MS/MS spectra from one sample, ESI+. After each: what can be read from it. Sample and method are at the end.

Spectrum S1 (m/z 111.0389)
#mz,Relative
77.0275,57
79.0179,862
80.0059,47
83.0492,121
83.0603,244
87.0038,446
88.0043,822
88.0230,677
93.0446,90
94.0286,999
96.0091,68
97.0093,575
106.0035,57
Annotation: Not annotated. tR 2.5 min.

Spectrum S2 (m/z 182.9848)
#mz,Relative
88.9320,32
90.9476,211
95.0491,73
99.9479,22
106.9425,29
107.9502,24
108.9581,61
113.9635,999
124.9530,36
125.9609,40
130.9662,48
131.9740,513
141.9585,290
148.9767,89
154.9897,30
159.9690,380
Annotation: Reads as inorganic or metal-containing ion. Confidence 0.80. tR 2.5 min.

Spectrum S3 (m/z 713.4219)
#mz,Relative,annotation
81.0699,104,C6H9+
84.0808,349,C5H10N+
86.0964,40,
99.0440,76,C5H7O2+
102.0912,95,C5H12NO+
110.0963,29,
115.0387,102,C5H7O3+
123.1166,354,C9H15+
136.0755,64,C8H10NO+
159.0649,299,C7H11O4+
166.1589,105,C11H20N+
202.1072,93,C9H16NO4+
216.1229,999,C10H18NO4+
242.1373,67,
285.1802,97,C14H25N2O4+
298.2003,440,C16H28NO4+
499.3010,150,C25H43N2O8+
713.4228,418,C36H61N2O12+ precursor
Annotation: Best ion formula, uncertain: C36H61N2O12+. Confidence 0.67. tR 2.5 min.

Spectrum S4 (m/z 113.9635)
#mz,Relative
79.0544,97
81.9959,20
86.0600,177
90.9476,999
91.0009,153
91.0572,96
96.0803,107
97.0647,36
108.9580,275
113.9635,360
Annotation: Not annotated. tR 2.4 min.

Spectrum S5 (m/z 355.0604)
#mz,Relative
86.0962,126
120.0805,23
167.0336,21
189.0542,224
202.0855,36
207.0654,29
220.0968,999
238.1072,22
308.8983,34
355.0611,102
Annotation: Ranked ion formulas (unconfirmed): C16H17Cl2N2O3+ (70% of fragment height). By mass alone: 86.0962 C5H12N+. tR 2.7 min.

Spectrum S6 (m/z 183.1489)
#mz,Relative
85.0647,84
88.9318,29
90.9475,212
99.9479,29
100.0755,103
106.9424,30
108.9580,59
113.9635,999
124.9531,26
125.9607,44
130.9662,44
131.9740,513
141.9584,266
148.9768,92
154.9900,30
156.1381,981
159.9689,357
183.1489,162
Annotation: Composition C10H19N2O+; not identified further. This scan alone may not settle the call. Much of the strong signal is not assigned to this ion. tR 2.7 min.

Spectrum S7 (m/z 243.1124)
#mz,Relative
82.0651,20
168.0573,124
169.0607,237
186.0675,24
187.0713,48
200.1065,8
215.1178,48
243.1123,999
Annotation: Composition C14H15N2O2+; not identified further. This scan alone may not settle the call. tR 2.6 min.

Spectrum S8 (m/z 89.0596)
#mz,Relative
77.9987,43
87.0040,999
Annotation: Best ion formula, uncertain: C4H9O2+. This scan alone may not settle the call. tR 2.7 min.

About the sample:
Organism or sample type: Homo sapiens
MS platform: Q Exactive
Sample: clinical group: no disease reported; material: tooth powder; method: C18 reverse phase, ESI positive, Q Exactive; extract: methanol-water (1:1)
Data set: phase2 1000 teeth
